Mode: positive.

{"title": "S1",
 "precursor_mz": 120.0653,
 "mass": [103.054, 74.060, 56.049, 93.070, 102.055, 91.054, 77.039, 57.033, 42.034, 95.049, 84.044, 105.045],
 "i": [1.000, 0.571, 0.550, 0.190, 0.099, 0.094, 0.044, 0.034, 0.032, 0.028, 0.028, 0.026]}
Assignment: The ion is C4H10NO3+. Elutes at 16.3 min. Energy setting: 50.

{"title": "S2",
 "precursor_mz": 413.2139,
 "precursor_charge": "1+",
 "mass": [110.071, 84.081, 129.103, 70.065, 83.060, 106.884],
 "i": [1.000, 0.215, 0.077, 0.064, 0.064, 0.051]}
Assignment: [M+H]+ of C17H28N6O6; a weak lead is NCCCCC(NC(=O)C(N)Cc1cnc[nH]1)C(=O)NC(CCC(=O)O)C(=O)O or something close to it. Class: Polypeptides. Estimated probability 0.60. Elutes at 16.3 min. Energy setting: 50.
Annotated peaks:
  m/z 70.065 C4H8N+
  m/z 83.060 C4H7N2+
  m/z 84.081 C5H10N+
  m/z 110.071 C5H8N3+
  m/z 129.103 C6H13N2O+
Possible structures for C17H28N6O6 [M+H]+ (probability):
  0.60 NCCCCC(NC(=O)C(N)Cc1cnc[nH]1)C(=O)NC(CCC(=O)O)C(=O)O
  0.40 none of these

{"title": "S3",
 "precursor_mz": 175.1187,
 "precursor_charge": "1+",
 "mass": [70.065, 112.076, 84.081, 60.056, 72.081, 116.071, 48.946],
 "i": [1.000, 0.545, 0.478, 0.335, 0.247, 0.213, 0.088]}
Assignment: [M+H]+ of C6H14N4O2, probably Arginine, NC(N)=NCCCC(N)C(=O)O. Class: Carboxylic acids and derivatives. Estimated probability 0.79. Elutes at 16.3 min. Energy setting: 50.
Annotated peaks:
  m/z 70.065 C4H8N+
  m/z 72.081 C4H10N+
  m/z 84.081 C5H10N+
  m/z 116.071 C5H10NO2+ (piece *CCCC(N)C(=O)O)
Possible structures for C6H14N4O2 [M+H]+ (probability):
  0.79 Arginine, NC(N)=NCCCC(N)C(=O)O
  0.21 none of these

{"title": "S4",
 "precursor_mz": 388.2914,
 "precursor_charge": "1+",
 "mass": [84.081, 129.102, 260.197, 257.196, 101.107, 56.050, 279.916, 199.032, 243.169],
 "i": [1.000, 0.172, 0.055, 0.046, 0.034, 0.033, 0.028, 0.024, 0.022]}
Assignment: Likely formula C18H37N5O4 ([M+H]+, ion C18H38N5O4+). Estimated probability 0.96. Elutes at 16.3 min. Energy setting: 50.
Annotated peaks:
  m/z 84.081 C5H10N+
  m/z 129.102 C6H13N2O+
  m/z 257.196 C12H25N4O2+
  m/z 260.197 C12H26N3O3+
Possible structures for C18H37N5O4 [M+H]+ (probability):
  0.13 lysylleucyllysine, CC(C)CC(NC(=O)C(N)CCCCN)C(=O)NC(CCCCN)C(=O)O
  0.04 leucyllysyllysine, CC(C)CC(N)C(=O)NC(CCCCN)C(=O)NC(CCCCN)C(=O)O
  0.04 lysylisoleucyllysine, CCC(C)C(NC(=O)C(N)CCCCN)C(=O)NC(CCCCN)C(=O)O
  0.79 none of these

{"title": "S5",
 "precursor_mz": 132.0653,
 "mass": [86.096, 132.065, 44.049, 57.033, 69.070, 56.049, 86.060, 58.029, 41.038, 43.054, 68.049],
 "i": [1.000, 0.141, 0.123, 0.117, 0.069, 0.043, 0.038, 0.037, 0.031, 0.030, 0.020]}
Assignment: The ion is C5H10NO3+. Much of the strong signal is not assigned to this ion. The spectrum may be mixed. Elutes at 16.3 min. Energy setting: 50.

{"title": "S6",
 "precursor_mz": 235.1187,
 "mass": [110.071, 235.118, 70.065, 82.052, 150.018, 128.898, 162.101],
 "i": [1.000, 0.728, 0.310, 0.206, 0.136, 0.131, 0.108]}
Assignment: [M+H]+ of C11H14N4O2, probably Cyclo(his-pro), O=C1C(Cc2cnc[nH]2)N=C(O)C2CCCN12. Class: Carboxylic acids and derivatives. Estimated probability 0.84. Elutes at 16.3 min. Energy setting: 50.
Annotated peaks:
  m/z 70.065 C4H8N+ pyrrolinium (proline/pyrrolidine immonium)
  m/z 110.071 C5H8N3+ histidine immonium
  m/z 235.118 precursor
Possible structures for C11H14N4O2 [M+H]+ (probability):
  0.84 Cyclo(his-pro), O=C1C(Cc2cnc[nH]2)N=C(O)C2CCCN12
  0.16 none of these

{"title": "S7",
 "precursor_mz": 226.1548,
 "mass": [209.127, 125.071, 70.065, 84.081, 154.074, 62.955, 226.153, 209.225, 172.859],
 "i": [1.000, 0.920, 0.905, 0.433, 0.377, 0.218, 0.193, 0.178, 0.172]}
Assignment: Likely formula C11H19N3O2 ([M+H]+, ion C11H20N3O2+). Class: Carboxylic acids and derivatives. Estimated probability 0.81. The spectrum may be mixed. Elutes at 16.3 min. Energy setting: 50.
Annotated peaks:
  m/z 70.065 C4H8N+
  m/z 84.081 C5H10N+
  m/z 125.071 C6H9N2O+
  m/z 154.074 C7H10N2O2+•
  m/z 209.127 C11H17N2O2+
  m/z 226.153 precursor
Possible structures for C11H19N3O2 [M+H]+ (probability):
  0.30 NCCCCC1NC(=O)C2CCCN2C1=O
  0.70 none of these

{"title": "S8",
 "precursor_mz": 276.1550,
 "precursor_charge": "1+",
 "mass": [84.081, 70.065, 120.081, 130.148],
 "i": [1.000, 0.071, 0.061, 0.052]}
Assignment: Likely formula C11H21N3O5 ([M+H]+, ion C11H22N3O5+). Class: Carboxylic acids and derivatives. This scan alone may not settle the call. Estimated probability 0.93. Elutes at 16.3 min. Energy setting: 50.
Annotated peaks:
  m/z 70.065 C4H8N+
  m/z 84.081 C5H10N+
  m/z 120.081 C8H10N+
Possible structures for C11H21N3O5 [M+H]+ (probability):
  0.48 lysylglutamic acid, NCCCCC(N)C(=O)NC(CCC(=O)O)C(=O)O
  0.03 gamma-Glutamyllysine, NCCCCC(NC(=O)CCC(N)C(=O)O)C(=O)O
  0.49 none of these

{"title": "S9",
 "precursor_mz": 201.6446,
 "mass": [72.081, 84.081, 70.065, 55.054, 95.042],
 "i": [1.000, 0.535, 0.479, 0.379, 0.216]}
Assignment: Unassigned. Elutes at 16.3 min. Energy setting: 50.

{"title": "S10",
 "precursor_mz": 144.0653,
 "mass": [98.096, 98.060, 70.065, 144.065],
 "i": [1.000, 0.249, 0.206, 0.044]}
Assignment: Likely formula C6H9NO3 ([M+H]+, ion C6H10NO3+). Much of the strong signal is not assigned to this ion. The spectrum may be mixed. Elutes at 16.3 min. Energy setting: 50.

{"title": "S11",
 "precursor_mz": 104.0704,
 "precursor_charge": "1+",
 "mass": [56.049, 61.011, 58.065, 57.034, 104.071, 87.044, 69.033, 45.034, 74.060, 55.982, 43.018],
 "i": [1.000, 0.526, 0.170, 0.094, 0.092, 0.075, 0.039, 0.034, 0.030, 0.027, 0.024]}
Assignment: Likely formula C4H9NO2 ([M+H]+, ion C4H10NO2+). Estimated probability 0.86. Elutes at 16.3 min. Energy setting: 50.
Annotated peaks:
  m/z 56.049 C3H6N+
  m/z 57.034 C3H5O+
  m/z 58.065 C3H8N+
  m/z 87.044 C4H7O2+
  m/z 104.071 precursor
Possible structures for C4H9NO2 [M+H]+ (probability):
  0.11 (3-aminooxetan-3-yl)methanol, NC1(CO)COC1
  0.89 none of these

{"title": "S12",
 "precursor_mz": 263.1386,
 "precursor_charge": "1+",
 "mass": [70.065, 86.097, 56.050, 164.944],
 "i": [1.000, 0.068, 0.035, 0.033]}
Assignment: Ion formula probably C14H19N2O3+. Estimated probability 0.80. Elutes at 16.3 min. Energy setting: 50.
Annotated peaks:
  m/z 70.065 C4H8N+
  m/z 86.097 C5H12N+

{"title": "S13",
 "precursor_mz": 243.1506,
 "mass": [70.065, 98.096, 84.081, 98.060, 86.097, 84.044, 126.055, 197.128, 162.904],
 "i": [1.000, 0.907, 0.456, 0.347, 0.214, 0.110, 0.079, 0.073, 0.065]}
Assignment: Ion formula probably C12H21N2O3+. The selected precursor is its M+2 isotope peak. Estimated probability 0.68. The spectrum may be mixed. Elutes at 16.3 min. Energy setting: 50.

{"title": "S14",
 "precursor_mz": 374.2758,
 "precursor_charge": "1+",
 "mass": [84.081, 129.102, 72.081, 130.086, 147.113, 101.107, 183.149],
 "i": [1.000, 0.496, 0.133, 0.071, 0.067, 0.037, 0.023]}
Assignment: [M+H]+ of C17H35N5O4; a weak lead is lysylvalyllysine, CC(C)C(NC(=O)C(N)CCCCN)C(=O)NC(CCCCN)C(=O)O or something close to it. Class: Polypeptides. Estimated probability 0.52. Elutes at 16.3 min. Energy setting: 50.
Annotated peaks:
  m/z 72.081 C4H10N+
  m/z 84.081 C5H10N+
  m/z 129.102 C6H13N2O+
  m/z 130.086 C6H12NO2+
  m/z 147.113 C6H15N2O2+
Possible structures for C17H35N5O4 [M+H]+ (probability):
  0.52 lysylvalyllysine, CC(C)C(NC(=O)C(N)CCCCN)C(=O)NC(CCCCN)C(=O)O
  0.48 none of these

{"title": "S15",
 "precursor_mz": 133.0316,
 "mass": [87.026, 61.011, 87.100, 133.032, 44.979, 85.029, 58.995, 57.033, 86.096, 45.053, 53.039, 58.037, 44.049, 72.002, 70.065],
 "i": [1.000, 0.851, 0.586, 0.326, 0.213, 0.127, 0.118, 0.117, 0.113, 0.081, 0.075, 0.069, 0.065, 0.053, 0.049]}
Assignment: Mass differences fit CH2O2 to 87.026. Fragments with one fitting formula: 85.029 C4H5O2+, 57.033 C3H5O+, 53.039 C4H5+. The spectrum may be mixed. Elutes at 16.3 min. Energy setting: 50.

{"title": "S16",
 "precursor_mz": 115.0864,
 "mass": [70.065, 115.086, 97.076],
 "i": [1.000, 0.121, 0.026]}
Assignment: The ion is C5H11N2O+. Class: Carboxylic acids and derivatives. Estimated probability 1.00. Elutes at 16.3 min. Energy setting: 50.
Annotated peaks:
  m/z 70.065 C4H8N+
  m/z 115.086 precursor
Possible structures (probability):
  0.30 Ornithine, NCCCC(N)C(=O)O as [M+H-H2O]+
  0.08 prolinamide, NC(=O)C1CCCN1 as [M+H]+
  0.04 3-aminopiperidin-2-one, NC1CCCNC1=O as [M+H]+
  0.58 none of these

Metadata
Species: Escherichia coli
Mass spectrometer: Thermo Orbitrap Exploris 240
Dose: 4x MIC
Strain: clinical isolate
Material: culture supernatant
Time: 4 h
Dataset: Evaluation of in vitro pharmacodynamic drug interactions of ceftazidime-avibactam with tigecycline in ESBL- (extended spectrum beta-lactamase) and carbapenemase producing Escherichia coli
